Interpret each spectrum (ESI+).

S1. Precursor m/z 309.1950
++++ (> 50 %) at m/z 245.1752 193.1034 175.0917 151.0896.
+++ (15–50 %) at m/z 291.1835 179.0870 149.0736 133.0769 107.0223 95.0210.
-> Precursor loses H2O to 291.1835. No confident formula. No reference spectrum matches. Eluted at 4.7 min.

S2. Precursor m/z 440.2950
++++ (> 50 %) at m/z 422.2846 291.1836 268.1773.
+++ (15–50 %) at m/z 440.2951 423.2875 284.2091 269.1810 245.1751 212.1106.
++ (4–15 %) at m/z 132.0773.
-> Precursor loses H2O to 422.2846. Candidate ion formulas, none certain: C23H42N3O3S+ (score 0.52, explains 66%). The first would be C23H41N3O3S as [M+H]+. Under C23H42N3O3S+: fragment formulas: 422.2846 C23H40N3O2S+, 212.1106 C11H18NOS+, 132.0773 C4H10N3O2+. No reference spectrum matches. Eluted at 4.6 min.

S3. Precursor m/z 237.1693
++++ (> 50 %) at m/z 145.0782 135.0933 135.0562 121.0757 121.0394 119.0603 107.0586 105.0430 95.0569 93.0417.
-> Small ions: 121.0757 C7H9N2+, 119.0603 C7H7N2+. No confident formula. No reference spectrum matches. Eluted at 4.6 min.

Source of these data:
Organism or sample type: Cortinarius californicus
Mass spectrometer: impact HD
Extract: methanol
Material: mushroom fruiting body tissue
Setting: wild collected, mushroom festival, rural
Dataset: Mount Pisgah Mushrooms 2019 Samples
Repository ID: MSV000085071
